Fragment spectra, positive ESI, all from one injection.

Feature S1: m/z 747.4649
strong (>30%): 705.4546 [C38H66NaO10+ (loss of C2H2O)] 717.4454 731.4517
medium (5-30%): 81.0705 [C6H9+] 95.0860 [C7H11+] 107.0859 [C8H11+] 109.0652 [C7H9O+] 123.0806 [C8H11O+] 125.0963 [C8H13O+] 135.0804 [C9H11O+] 149.0962 [C10H13O+] 153.0911 [C9H13O2+] 167.1067 [C10H15O2+] 279.1201 [C13H20NaO5+] 475.3028 [C26H44NaO6+] 477.3106 493.3152 [C26H46NaO7+] 687.4445 [C38H64NaO9+ (loss of C2H4O2)]
Result: Composition C40H68NaO11+; not identified further. Another ion of the same compound would help confirm this. Estimated probability 0.94. RT 13.5 min.

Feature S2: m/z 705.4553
strong (>30%): 95.0860 [C7H11+] 99.0809 [C6H11O+] 107.0859 [C8H11+] 123.0806 [C8H11O+] 125.0962 [C8H13O+] 149.0961 [C10H13O+] 153.0910 [C9H13O2+] 167.1067 [C10H15O2+] 221.1536 [C14H21O2+]
medium (5-30%): 93.0704 [C7H9+] 109.0651 [C7H9O+] 109.1015 [C8H13+] 121.1014 [C9H13+] 133.1013 [C10H13+] 135.0805 [C9H11O+] 137.0962 [C9H13O+] 163.1118 [C11H15O+] 265.1796 [C16H25O3+]
Result: Best ion formula, uncertain: C40H65O10+. Estimated probability 0.61. RT 13.5 min.

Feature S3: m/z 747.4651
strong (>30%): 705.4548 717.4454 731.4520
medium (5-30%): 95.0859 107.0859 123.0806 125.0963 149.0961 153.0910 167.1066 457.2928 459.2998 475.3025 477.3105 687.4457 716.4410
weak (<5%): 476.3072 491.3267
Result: Composition C40H68NaO11+; not identified further. Another ion of the same compound would help confirm this. RT 13.5 min.

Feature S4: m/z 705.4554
strong (>30%): 95.0860 [C7H11+] 107.0859 [C8H11+] 123.0806 [C8H11O+] 125.0962 [C8H13O+] 149.0961 [C10H13O+] 167.1066 [C10H15O2+] 265.1795 [C16H25O3+]
medium (5-30%): 81.0704 [C6H9+] 93.0703 [C7H9+] 99.0808 [C6H11O+] 109.0651 [C7H9O+] 109.1015 [C8H13+] 121.1013 [C9H13+] 133.1012 [C10H13+] 135.0805 [C9H11O+] 153.0910 [C9H13O2+] 163.1117 [C11H15O+] 221.1535 [C14H21O2+]
Result: Best ion formula, uncertain: C40H65O10+. Estimated probability 0.61. RT 13.5 min.

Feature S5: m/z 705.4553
strong (>30%): 95.0860 [C7H11+] 107.0859 [C8H11+] 123.0806 [C8H11O+] 125.0962 [C8H13O+] 149.0961 [C10H13O+] 167.1066 [C10H15O2+] 265.1797 [C16H25O3+]
medium (5-30%): 81.0705 [C6H9+] 93.0703 [C7H9+] 109.0651 [C7H9O+] 109.1015 [C8H13+] 119.0857 [C9H11+] 121.1014 [C9H13+] 133.1012 [C10H13+] 135.0805 [C9H11O+] 137.0961 [C9H13O+] 153.0909 [C9H13O2+] 159.1167 [C12H15+]
Result: Best ion formula, uncertain: C40H65O10+. Estimated probability 0.61. RT 13.5 min.

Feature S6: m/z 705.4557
strong (>30%): 95.0860 [C7H11+] 107.0859 [C8H11+] 121.1013 [C9H13+] 123.0806 [C8H11O+] 125.0962 [C8H13O+] 149.0961 [C10H13O+] 167.1066 [C10H15O2+] 265.1796 [C16H25O3+]
medium (5-30%): 81.0704 [C6H9+] 93.0703 [C7H9+] 105.0702 [C8H9+] 109.0651 [C7H9O+] 109.1015 [C8H13+] 119.0856 [C9H11+] 135.0805 [C9H11O+] 137.0961 [C9H13O+] 153.0909 [C9H13O2+] 159.1169 [C12H15+]
Result: Best ion formula, uncertain: C40H65O10+. Estimated probability 0.61. RT 13.5 min.

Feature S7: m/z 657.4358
strong (>30%): 95.0859 [C7H11+] 107.0858 [C8H11+] 109.1015 [C8H13+] 123.0806 [C8H11O+] 125.0962 [C8H13O+] 149.0960 [C10H13O+] 150.0994
medium (5-30%): 81.0704 [C6H9+] 93.0703 [C7H9+] 99.0808 [C6H11O+] 108.0891 109.0650 [C7H9O+] 119.0856 [C9H11+] 121.1013 [C9H13+] 133.1012 [C10H13+] 135.0804 [C9H11O+] 153.0909 [C9H13O2+] 167.1065 [C10H15O2+]
Result: Tentatively C=CC=CCCC1OC2CCC3(C)OC4C(O)CC5(C)OC(CCC=C(C)C(C)=CC=O)C(C)CC5OC4CC3OC2CCC1(C)O or a related isomer (C39H60O8, [M+H]+). Estimated probability 0.51. RT 13.5 min.
Structure candidates for C39H60O8 [M+H]+, most likely first: C=CC=CCCC1OC2CCC3(C)OC4C(O)CC5(C)OC(CCC=C(C)C(C)=CC=O)C(C)CC5OC4CC3OC2CCC1(C)O (21%) | C=CC=CCCC1CC(C)(O)CC2OC3CC4OC5CC(C)C(CCC=C(C)C(C)=CC=O)OC5(C)CC(O)C4OC3(C)CCC2O1 (10%) | none of these (69%)

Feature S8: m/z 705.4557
strong (>30%): 95.0859 [C7H11+] 107.0858 [C8H11+] 109.1014 [C8H13+] 121.1013 [C9H13+] 123.0805 [C8H11O+] 125.0961 [C8H13O+] 149.0960 [C10H13O+] 167.1065 [C10H15O2+] 265.1795 [C16H25O3+]
medium (5-30%): 81.0704 [C6H9+] 93.0703 [C7H9+] 105.0701 [C8H9+] 109.0650 [C7H9O+] 119.0856 [C9H11+] 133.1011 [C10H13+] 135.0804 [C9H11O+] 137.0960 [C9H13O+] 159.1167 [C12H15+]
Result: Best ion formula, uncertain: C40H65O10+. Estimated probability 0.61. RT 13.5 min.

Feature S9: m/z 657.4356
strong (>30%): 95.0859 [C7H11+] 99.0808 [C6H11O+] 107.0858 [C8H11+] 109.1014 [C8H13+] 121.1013 [C9H13+] 123.0805 [C8H11O+] 125.0962 [C8H13O+] 149.0960 [C10H13O+] 150.0994
medium (5-30%): 81.0704 [C6H9+] 93.0703 [C7H9+] 108.0891 109.0650 [C7H9O+] 119.0856 [C9H11+] 126.0995 133.1011 [C10H13+] 135.0804 [C9H11O+] 167.1065 [C10H15O2+]
Result: Tentatively C=CC=CCCC1OC2CCC3(C)OC4C(O)CC5(C)OC(CCC=C(C)C(C)=CC=O)C(C)CC5OC4CC3OC2CCC1(C)O or a related isomer (C39H60O8, [M+H]+). Estimated probability 0.51. RT 13.6 min.
Structure candidates for C39H60O8 [M+H]+, most likely first: C=CC=CCCC1OC2CCC3(C)OC4C(O)CC5(C)OC(CCC=C(C)C(C)=CC=O)C(C)CC5OC4CC3OC2CCC1(C)O (21%) | C=CC=CCCC1CC(C)(O)CC2OC3CC4OC5CC(C)C(CCC=C(C)C(C)=CC=O)OC5(C)CC(O)C4OC3(C)CCC2O1 (10%) | none of these (69%)

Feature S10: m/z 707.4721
strong (>30%): 95.0860 [C7H11+] 107.0859 [C8H11+] 108.0892 109.1014 [C8H13+] 121.1014 [C9H13+] 123.0806 [C8H11O+] 125.0962 [C8H13O+] 126.0996 149.0961 [C10H13O+] 150.0995 167.1067 [C10H15O2+] 168.1101 265.1798 [C16H25O3+] 266.1830
medium (5-30%): 81.0705 [C6H9+] 93.0703 [C7H9+] 135.0806 [C9H11O+] 137.0961 [C9H13O+]
Result: Likely formula C40H66O10 ([M+H]+, ion C40H67O10+). Estimated probability 0.78. RT 13.6 min.
Structure candidates, most likely first: Nigericin, COC1CC(CC2CCC(C)C(C(C)C(=O)O)O2)OC2(OC(C)(C3CCC(C)(C4OC(C5OC(O)(CO)C(C)CC5C)CC4C)O3)CC2C)C1C as [M+H-H2O]+ (18%) | COC1CC(CC2CCC(C)C(C(C)C(=O)O)O2)OC2(OC(C)(C3CCC(C)(C4OC(C5OC(C=O)C(C)CC5C)CC4C)O3)CC2C)C1C as [M+H]+ (6%) | none of these (76%)

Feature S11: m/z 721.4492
strong (>30%): 125.0962 [C8H13O+] 721.4509 [precursor]
medium (5-30%): 93.0704 [C7H9+] 95.0859 [C7H11+] 107.0859 [C8H11+] 109.0652 [C7H9O+] 109.1015 [C8H13+] 111.0810 [C7H11O+] 119.0859 [C9H11+] 121.1016 [C9H13+] 123.0806 [C8H11O+] 135.0805 [C9H11O+] 137.0961 [C9H13O+] 149.0960 [C10H13O+] 153.0910 [C9H13O2+] 167.1067 [C10H15O2+] 265.1792 335.1868 [C19H27O5+]
Result: Best ion formula, uncertain: C40H65O11+. Another ion of the same compound would help confirm this. Estimated probability 0.50. RT 13.6 min.

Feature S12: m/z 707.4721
strong (>30%): 95.0860 [C7H11+] 107.0859 [C8H11+] 108.0893 109.1015 [C8H13+] 121.1014 [C9H13+] 123.0806 [C8H11O+] 125.0963 [C8H13O+] 126.0996 149.0961 [C10H13O+] 150.0995 167.1067 [C10H15O2+] 168.1100 265.1799 [C16H25O3+] 266.1831
medium (5-30%): 81.0705 [C6H9+] 93.0704 [C7H9+] 135.0805 [C9H11O+] 159.1168 [C12H15+]
Result: Likely formula C40H66O10 ([M+H]+, ion C40H67O10+). Estimated probability 0.78. RT 13.6 min.
Structure candidates, most likely first: Nigericin, COC1CC(CC2CCC(C)C(C(C)C(=O)O)O2)OC2(OC(C)(C3CCC(C)(C4OC(C5OC(O)(CO)C(C)CC5C)CC4C)O3)CC2C)C1C as [M+H-H2O]+ (18%) | COC1CC(CC2CCC(C)C(C(C)C(=O)O)O2)OC2(OC(C)(C3CCC(C)(C4OC(C5OC(C=O)C(C)CC5C)CC4C)O3)CC2C)C1C as [M+H]+ (6%) | none of these (76%)

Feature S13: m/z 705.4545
strong (>30%): 95.0860 [C7H11+] 107.0859 [C8H11+] 109.1016 [C8H13+] 121.1014 [C9H13+] 123.0807 [C8H11O+] 125.0963 [C8H13O+] 149.0961 [C10H13O+] 167.1067 [C10H15O2+] 265.1798 [C16H25O3+]
medium (5-30%): 81.0705 [C6H9+] 93.0704 [C7H9+] 105.0703 [C8H9+] 109.0651 [C7H9O+] 119.0858 [C9H11+] 133.1013 [C10H13+] 135.0806 [C9H11O+] 137.0962 [C9H13O+] 159.1167 [C12H15+]
Result: Best ion formula, uncertain: C40H65O10+. Estimated probability 0.61. RT 13.7 min.

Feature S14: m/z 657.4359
strong (>30%): 95.0860 [C7H11+] 107.0859 [C8H11+] 109.1015 [C8H13+] 123.0807 [C8H11O+] 125.0963 [C8H13O+] 127.1118 [C8H15O+] 149.0961 [C10H13O+]
medium (5-30%): 81.0705 [C6H9+] 93.0704 [C7H9+] 99.0809 [C6H11O+] 109.0652 [C7H9O+] 119.0857 [C9H11+] 121.1013 [C9H13+] 133.1012 [C10H13+] 135.0804 [C9H11O+] 137.0961 [C9H13O+] 150.0995 167.1068 [C10H15O2+]
Result: Tentatively C=CC=CCCC1OC2CCC3(C)OC4C(O)CC5(C)OC(CCC=C(C)C(C)=CC=O)C(C)CC5OC4CC3OC2CCC1(C)O or a related isomer (C39H60O8, [M+H]+). Estimated probability 0.51. RT 13.7 min.
Structure candidates for C39H60O8 [M+H]+, most likely first: C=CC=CCCC1OC2CCC3(C)OC4C(O)CC5(C)OC(CCC=C(C)C(C)=CC=O)C(C)CC5OC4CC3OC2CCC1(C)O (21%) | C=CC=CCCC1CC(C)(O)CC2OC3CC4OC5CC(C)C(CCC=C(C)C(C)=CC=O)OC5(C)CC(O)C4OC3(C)CCC2O1 (10%) | none of these (69%)

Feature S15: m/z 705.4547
strong (>30%): 95.0860 [C7H11+] 107.0859 [C8H11+] 109.1015 [C8H13+] 121.1014 [C9H13+] 123.0807 [C8H11O+] 125.0963 [C8H13O+] 149.0961 [C10H13O+] 167.1067 [C10H15O2+] 265.1797 [C16H25O3+]
medium (5-30%): 81.0705 [C6H9+] 93.0704 [C7H9+] 105.0702 [C8H9+] 119.0858 [C9H11+] 133.1013 [C10H13+] 135.0804 [C9H11O+] 137.0961 [C9H13O+] 159.1168 [C12H15+] 689.4500
Result: Best ion formula, uncertain: C40H65O10+. Estimated probability 0.61. RT 13.7 min.

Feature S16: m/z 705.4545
strong (>30%): 95.0860 [C7H11+] 107.0859 [C8H11+] 123.0807 [C8H11O+] 125.0963 [C8H13O+] 149.0961 [C10H13O+] 167.1068 [C10H15O2+] 265.1798 [C16H25O3+]
medium (5-30%): 81.0705 [C6H9+] 93.0704 [C7H9+] 105.0703 [C8H9+] 109.1016 [C8H13+] 119.0858 [C9H11+] 121.1014 [C9H13+] 133.1013 [C10H13+] 135.0806 [C9H11O+] 137.0962 [C9H13O+] 159.1168 [C12H15+] 689.4515
Result: Best ion formula, uncertain: C40H65O10+. Estimated probability 0.61. RT 13.7 min.

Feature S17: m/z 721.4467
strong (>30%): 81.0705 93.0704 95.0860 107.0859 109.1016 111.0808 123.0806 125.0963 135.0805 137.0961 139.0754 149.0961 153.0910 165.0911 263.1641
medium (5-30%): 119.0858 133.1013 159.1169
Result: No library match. Ranked ion formulas (unconfirmed): C47H61O6+ 0.46. Fragments with one fitting formula: 159.1169 C12H15+, 149.0961 C10H13O+, 137.0961 C9H13O+, 135.0805 C9H11O+, 133.1013 C10H13+, 125.0963 C8H13O+, 123.0806 C8H11O+, 119.0858 C9H11+, 111.0808 C7H11O+, 109.1016 C8H13+, 107.0859 C8H11+, 95.0860 C7H11+, 93.0704 C7H9+. RT 13.8 min.

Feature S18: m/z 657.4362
strong (>30%): 95.0861 [C7H11+] 99.0809 [C6H11O+] 107.0859 [C8H11+] 109.1016 [C8H13+] 121.1014 [C9H13+] 123.0807 [C8H11O+] 125.0963 [C8H13O+] 135.0807 [C9H11O+] 149.0963 [C10H13O+] 150.0996 167.1067 [C10H15O2+]
medium (5-30%): 81.0705 [C6H9+] 93.0704 [C7H9+] 108.0892 109.0653 [C7H9O+] 119.0858 [C9H11+] 126.0997 133.1015 [C10H13+]
Result: Tentatively C=CC=CCCC1OC2CCC3(C)OC4C(O)CC5(C)OC(CCC=C(C)C(C)=CC=O)C(C)CC5OC4CC3OC2CCC1(C)O or a related isomer (C39H60O8, [M+H]+). Estimated probability 0.51. RT 13.8 min.
Structure candidates for C39H60O8 [M+H]+, most likely first: C=CC=CCCC1OC2CCC3(C)OC4C(O)CC5(C)OC(CCC=C(C)C(C)=CC=O)C(C)CC5OC4CC3OC2CCC1(C)O (21%) | C=CC=CCCC1CC(C)(O)CC2OC3CC4OC5CC(C)C(CCC=C(C)C(C)=CC=O)OC5(C)CC(O)C4OC3(C)CCC2O1 (10%) | none of these (69%)

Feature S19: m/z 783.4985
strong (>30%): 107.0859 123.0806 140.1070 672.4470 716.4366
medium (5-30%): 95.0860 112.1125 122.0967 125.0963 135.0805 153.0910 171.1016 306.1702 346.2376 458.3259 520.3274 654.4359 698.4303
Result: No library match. Formula: undetermined. Fragments with one fitting formula: 171.1016 C9H15O3+, 140.1070 C8H14NO+, 135.0805 C9H11O+, 125.0963 C8H13O+, 123.0806 C8H11O+, 122.0967 C8H12N+, 112.1125 C7H14N+, 107.0859 C8H11+, 95.0860 C7H11+. RT 13.9 min.

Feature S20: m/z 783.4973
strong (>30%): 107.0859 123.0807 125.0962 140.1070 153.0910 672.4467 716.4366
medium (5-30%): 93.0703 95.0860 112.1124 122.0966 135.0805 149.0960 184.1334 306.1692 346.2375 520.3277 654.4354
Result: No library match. Formula: undetermined. Fragments with one fitting formula: 149.0960 C10H13O+, 140.1070 C8H14NO+, 135.0805 C9H11O+, 125.0962 C8H13O+, 123.0807 C8H11O+, 122.0966 C8H12N+, 112.1124 C7H14N+, 107.0859 C8H11+, 95.0860 C7H11+, 93.0703 C7H9+. RT 13.9 min.

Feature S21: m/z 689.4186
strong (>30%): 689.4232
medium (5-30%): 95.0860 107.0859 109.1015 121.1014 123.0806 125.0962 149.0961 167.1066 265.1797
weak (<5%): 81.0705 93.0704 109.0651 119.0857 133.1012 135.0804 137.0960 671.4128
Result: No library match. Ranked ion formulas (unconfirmed): C39H62O8P+ 0.22. Fragments with one fitting formula: 149.0961 C10H13O+, 137.0960 C9H13O+, 135.0804 C9H11O+, 133.1012 C10H13+, 125.0962 C8H13O+, 123.0806 C8H11O+, 121.1014 C9H13+, 119.0857 C9H11+, 109.1015 C8H13+, 109.0651 C7H9O+, 107.0859 C8H11+, 95.0860 C7H11+, 93.0704 C7H9+, 81.0705 C6H9+. RT 13.9 min.

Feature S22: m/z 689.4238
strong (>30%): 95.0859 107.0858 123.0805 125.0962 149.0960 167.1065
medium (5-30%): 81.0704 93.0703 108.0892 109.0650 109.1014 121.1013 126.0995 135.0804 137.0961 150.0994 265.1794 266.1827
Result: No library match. Ranked ion formulas (unconfirmed): C37H62NaO10+ 0.21. Fragments with one fitting formula: 149.0960 C10H13O+, 137.0961 C9H13O+, 135.0804 C9H11O+, 125.0962 C8H13O+, 123.0805 C8H11O+, 121.1013 C9H13+, 109.1014 C8H13+, 109.0650 C7H9O+, 107.0858 C8H11+, 95.0859 C7H11+, 93.0703 C7H9+, 81.0704 C6H9+. RT 13.9 min.

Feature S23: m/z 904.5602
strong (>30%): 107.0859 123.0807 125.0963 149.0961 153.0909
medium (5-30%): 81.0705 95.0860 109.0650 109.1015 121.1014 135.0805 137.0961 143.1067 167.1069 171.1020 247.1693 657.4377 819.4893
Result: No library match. Formula: undetermined. Fragments with one fitting formula: 171.1020 C9H15O3+, 167.1069 C10H15O2+, 149.0961 C10H13O+, 143.1067 C8H15O2+, 137.0961 C9H13O+, 135.0805 C9H11O+, 125.0963 C8H13O+, 123.0807 C8H11O+, 121.1014 C9H13+, 109.1015 C8H13+, 109.0650 C7H9O+, 107.0859 C8H11+, 95.0860 C7H11+. RT 13.9 min.

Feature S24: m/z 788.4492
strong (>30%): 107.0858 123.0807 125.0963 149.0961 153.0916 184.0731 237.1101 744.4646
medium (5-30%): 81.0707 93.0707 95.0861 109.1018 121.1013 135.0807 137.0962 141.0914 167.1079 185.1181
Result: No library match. Formula: undetermined. Fragments with one fitting formula: 153.0916 C9H13O2+, 149.0961 C10H13O+, 141.0914 C8H13O2+, 137.0962 C9H13O+, 135.0807 C9H11O+, 125.0963 C8H13O+, 123.0807 C8H11O+, 121.1013 C9H13+, 109.1018 C8H13+, 107.0858 C8H11+, 95.0861 C7H11+. RT 14.0 min.

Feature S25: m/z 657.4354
strong (>30%): 107.0859 [C8H11+] 109.1015 [C8H13+] 125.0962 [C8H13O+] 127.1118 [C8H15O+] 149.0961 [C10H13O+]
medium (5-30%): 81.0705 [C6H9+] 93.0704 [C7H9+] 95.0860 [C7H11+] 99.0810 [C6H11O+] 109.0652 [C7H9O+] 119.0857 [C9H11+] 121.1012 [C9H13+] 123.0806 [C8H11O+] 133.1012 [C10H13+] 135.0807 [C9H11O+] 137.0963 [C9H13O+] 150.0997 153.0910 [C9H13O2+]
Result: Tentatively C=CC=CCCC1OC2CCC3(C)OC4C(O)CC5(C)OC(CCC=C(C)C(C)=CC=O)C(C)CC5OC4CC3OC2CCC1(C)O or a related isomer (C39H60O8, [M+H]+). Estimated probability 0.50. RT 14.0 min.
Structure candidates for C39H60O8 [M+H]+, most likely first: C=CC=CCCC1OC2CCC3(C)OC4C(O)CC5(C)OC(CCC=C(C)C(C)=CC=O)C(C)CC5OC4CC3OC2CCC1(C)O (20%) | C=CC=CCCC1CC(C)(O)CC2OC3CC4OC5CC(C)C(CCC=C(C)C(C)=CC=O)OC5(C)CC(O)C4OC3(C)CCC2O1 (10%) | none of these (70%)

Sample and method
Organism or sample type: Streptomyces sp. 11-1-2
MS platform: Q Exactive
Study design: Streptomyces sp. 11-1-2, a potato scab pathogen, was cultured on two nutrient-rich agar media to profile its specialized metabolites, including the phytotoxins nigericin and geldanamycin. Extracts from strain cultures were compared with medium-only controls.
Preparation in this study: Agar plate cultures extracted with ethyl acetate, dried, redissolved in methanol; Vanquish UHPLC, C18 column, water/acetonitrile with formic acid gradient, Q Exactive Orbitrap, mixed polarity mode.
Material: agar culture ethyl acetate extract
Time: 14 days
Genotype: wild type
Medium: yeast extract-malt extract-starch agar
Strain: 11-1-2
Dataset: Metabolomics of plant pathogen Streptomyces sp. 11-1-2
